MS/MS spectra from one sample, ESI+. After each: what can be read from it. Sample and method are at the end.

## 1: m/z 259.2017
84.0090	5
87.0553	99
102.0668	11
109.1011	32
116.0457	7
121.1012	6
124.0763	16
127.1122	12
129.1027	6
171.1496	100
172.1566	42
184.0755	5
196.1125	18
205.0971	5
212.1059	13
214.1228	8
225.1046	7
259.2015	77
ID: Tentative composition C13H27N2O3+. Observed at 619 s.
Annotated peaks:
259.2015 precursor
171.1496 C9H19N2O+ (C4H8O2 lost)
129.1027 C6H13N2O+
127.1122 C8H15O+
124.0763 C7H10NO+
121.1012 C9H13+
109.1011 C8H13+
87.0553 C3H7N2O+
84.0090 C3H2NO2+

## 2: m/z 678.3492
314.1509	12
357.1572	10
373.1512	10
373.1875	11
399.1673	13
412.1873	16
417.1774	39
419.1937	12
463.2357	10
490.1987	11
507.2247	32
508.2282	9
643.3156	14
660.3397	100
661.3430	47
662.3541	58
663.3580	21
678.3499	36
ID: Tentative composition C36H48N5O8+. Observed at 621 s.
Annotated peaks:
678.3499 precursor
660.3397 C36H46N5O7+ (H2O lost)
643.3156 C36H43N4O7+ (H2O + NH3 lost)
507.2247 C27H31N4O6+
490.1987 C27H28N3O6+
463.2357 C26H31N4O4+
419.1937 C20H27N4O6+
417.1774 C20H25N4O6+
412.1873 C22H26N3O5+
399.1673 C20H23N4O5+
373.1512 C18H21N4O5+
357.1572 C18H21N4O4+
314.1509 C17H20N3O3+

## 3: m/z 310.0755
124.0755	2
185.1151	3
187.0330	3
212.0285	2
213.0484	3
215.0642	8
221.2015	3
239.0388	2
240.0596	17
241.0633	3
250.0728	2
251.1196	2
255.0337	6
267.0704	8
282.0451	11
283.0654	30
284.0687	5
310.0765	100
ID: Likely formula C15H11N5OS ([M+H]+, ion C15H12N5OS+). Observed at 623 s.
Annotated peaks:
310.0765 precursor
283.0654 C14H11N4OS+ (HCN lost)
282.0451 C13H8N5OS+ (C2H4 lost)
267.0704 C14H11N4S+ (HNCO lost)
255.0337 C12H7N4OS+ (C3H5N lost)
250.0728 C13H8N5O+ (C2H4S lost)
240.0596 C13H10N3S+ (C2H2N2O lost)
239.0388 C12H7N4S+ (C3H5NO lost)
215.0642 C12H11N2S+ (C3HN3O lost)
213.0484 C12H9N2S+ (C3H3N3O lost)
212.0285 C11H6N3S+ (C4H6N2O lost)
187.0330 C10H7N2S+

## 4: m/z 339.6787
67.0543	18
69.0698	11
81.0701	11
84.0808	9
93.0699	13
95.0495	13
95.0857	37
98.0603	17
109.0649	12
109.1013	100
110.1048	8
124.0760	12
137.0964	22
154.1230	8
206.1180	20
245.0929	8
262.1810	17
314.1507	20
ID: By mass alone: 137.0964 C9H13O+, 124.0760 C7H10NO+, 109.1013 C8H13+, 109.0649 C7H9O+, 98.0603 C5H8NO+, 95.0857 C7H11+, 95.0495 C6H7O+, 93.0699 C7H9+, 84.0808 C5H10N+, 81.0701 C6H9+, 69.0698 C5H9+, 67.0543 C5H7+. Observed at 626 s.

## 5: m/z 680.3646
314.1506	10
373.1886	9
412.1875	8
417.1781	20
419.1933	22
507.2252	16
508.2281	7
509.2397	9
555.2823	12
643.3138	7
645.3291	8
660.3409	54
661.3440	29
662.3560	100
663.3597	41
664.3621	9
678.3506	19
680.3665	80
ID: Losses from the precursor: H2O to 662.3560. Observed at 628 s.

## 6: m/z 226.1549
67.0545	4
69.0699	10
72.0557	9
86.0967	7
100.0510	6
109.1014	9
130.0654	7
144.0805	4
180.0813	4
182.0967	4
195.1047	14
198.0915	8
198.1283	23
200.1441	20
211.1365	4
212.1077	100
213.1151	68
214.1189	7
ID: By mass alone: 109.1014 C8H13+, 100.0510 C3H6N3O+, 86.0967 C5H12N+, 72.0557 C2H6N3+, 69.0699 C5H9+. Observed at 630 s.

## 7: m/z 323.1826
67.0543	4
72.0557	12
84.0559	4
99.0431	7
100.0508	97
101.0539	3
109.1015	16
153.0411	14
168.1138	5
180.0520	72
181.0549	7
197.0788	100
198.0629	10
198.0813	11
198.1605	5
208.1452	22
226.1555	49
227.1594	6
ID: By mass alone: 168.1138 C8H14N3O+, 109.1015 C8H13+, 100.0508 C3H6N3O+, 72.0557 C2H6N3+. Candidate ion formulas, none certain: C14H23N6O3+ (score 0.12, explains 87%). Observed at 631 s.

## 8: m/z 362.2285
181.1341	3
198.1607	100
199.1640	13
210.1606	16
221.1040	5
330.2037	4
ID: Candidate ion formulas, none certain: C16H32N3O6+ (score 0.20, explains 62%); C17H36N3OS2+ (score 0.15, explains 68%). Observed at 635 s.

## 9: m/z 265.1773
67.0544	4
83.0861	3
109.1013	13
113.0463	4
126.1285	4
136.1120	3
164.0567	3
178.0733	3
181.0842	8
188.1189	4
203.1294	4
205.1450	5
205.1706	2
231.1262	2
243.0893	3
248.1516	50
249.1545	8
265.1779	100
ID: Losses from the precursor: NH3 to 248.1516. Candidate ion formulas, none certain: C12H21N6O+ (score 0.57, explains 83%). If right, neutral C12H20N6O, [M+H]+. If C12H21N6O+: fragment formulas: 248.1516 C12H18N5O+, 205.1450 C11H17N4+, 203.1294 C11H15N4+, 188.1189 C11H14N3+, 181.0842 C6H9N6O+, 178.0733 C7H8N5O+, 164.0567 C6H6N5O+, 136.1120 C9H14N+, 126.1285 C8H16N+, 109.1013 C8H13+, 83.0861 C6H11+, 67.0544 C5H7+. Observed at 636 s.

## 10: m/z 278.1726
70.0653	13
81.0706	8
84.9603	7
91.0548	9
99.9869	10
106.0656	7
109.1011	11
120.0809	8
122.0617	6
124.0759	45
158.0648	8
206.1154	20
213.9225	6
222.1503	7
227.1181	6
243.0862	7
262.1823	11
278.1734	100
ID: Likely formula C14H25NO3 ([M+Na]+, ion C14H25NNaO3+). This ion alone may not settle the call. Observed at 640 s.
Annotated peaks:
278.1734 precursor
206.1154 C10H17NNaO2+ (C4H8O lost)
124.0759 C7H10NO+
120.0809 C8H10N+
109.1011 C8H13+
106.0656 C7H8N+
91.0548 C7H7+
81.0706 C6H9+
70.0653 C4H8N+

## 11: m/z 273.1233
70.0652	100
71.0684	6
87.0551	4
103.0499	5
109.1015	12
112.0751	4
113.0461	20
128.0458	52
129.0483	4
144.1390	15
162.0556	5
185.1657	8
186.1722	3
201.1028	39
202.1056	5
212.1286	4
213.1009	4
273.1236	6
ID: Likely formula C15H16N2O3 ([M+H]+, ion C15H17N2O3+). Observed at 641 s.
Annotated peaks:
273.1236 precursor
201.1028 C12H13N2O+ (C3H4O2 lost)
162.0556 C9H8NO2+
109.1015 C8H13+
103.0499 C3H7N2O2+
70.0652 C4H8N+
Possible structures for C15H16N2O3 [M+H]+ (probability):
CC(=O)CN1C(=O)C2CCCN2C(=O)c2ccccc21, p=0.10
something else, p=0.90

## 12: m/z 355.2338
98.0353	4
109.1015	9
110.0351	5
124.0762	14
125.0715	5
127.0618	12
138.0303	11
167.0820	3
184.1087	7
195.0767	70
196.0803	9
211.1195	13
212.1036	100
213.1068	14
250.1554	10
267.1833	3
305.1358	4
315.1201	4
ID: By mass alone: 138.0303 C5H4N3O2+, 124.0762 C7H10NO+, 109.1015 C8H13+. Observed at 642 s.

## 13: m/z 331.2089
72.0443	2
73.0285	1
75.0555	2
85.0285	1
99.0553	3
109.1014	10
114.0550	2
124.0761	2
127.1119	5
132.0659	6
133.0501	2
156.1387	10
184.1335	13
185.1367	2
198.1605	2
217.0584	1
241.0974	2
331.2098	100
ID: By mass alone: 127.1119 C8H15O+, 124.0761 C7H10NO+, 114.0550 C5H8NO2+, 109.1014 C8H13+, 99.0553 C4H7N2O+, 85.0285 C4H5O2+, 75.0555 C2H7N2O+, 73.0285 C3H5O2+, 72.0443 C3H6NO+. Candidate ion formulas, none certain: C13H27N6O4+ (score 0.13, explains 86%). Observed at 647 s.

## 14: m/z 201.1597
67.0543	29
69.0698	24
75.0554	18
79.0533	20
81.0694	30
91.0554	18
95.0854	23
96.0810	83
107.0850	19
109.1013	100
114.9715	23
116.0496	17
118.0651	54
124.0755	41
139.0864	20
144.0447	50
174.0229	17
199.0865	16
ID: Likely formula C10H20N2O2 ([M+H]+, ion C10H21N2O2+). Observed at 648 s.
Annotated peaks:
139.0864 C7H11N2O+ (C3H10O lost)
124.0755 C7H10NO+ (C3H11NO lost)
109.1013 C8H13+ (C2H8N2O2 lost)
107.0850 C8H11+ (C2H10N2O2 lost)
96.0810 C6H10N+
95.0854 C7H11+
81.0694 C6H9+
75.0554 C2H7N2O+
69.0698 C5H9+
67.0543 C5H7+

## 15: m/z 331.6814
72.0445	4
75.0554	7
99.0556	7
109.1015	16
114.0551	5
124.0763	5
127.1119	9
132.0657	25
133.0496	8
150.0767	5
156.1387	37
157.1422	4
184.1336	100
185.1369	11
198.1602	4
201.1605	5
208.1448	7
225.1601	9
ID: By mass alone: 127.1119 C8H15O+, 124.0763 C7H10NO+, 114.0551 C5H8NO2+, 109.1015 C8H13+, 99.0556 C4H7N2O+, 75.0554 C2H7N2O+. Observed at 649 s.

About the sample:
Organism: Streptomyces
MS platform: maXis
Preparation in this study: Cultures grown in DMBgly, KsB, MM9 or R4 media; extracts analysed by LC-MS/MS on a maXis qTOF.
Strain: SW4
Medium: R4
Dataset: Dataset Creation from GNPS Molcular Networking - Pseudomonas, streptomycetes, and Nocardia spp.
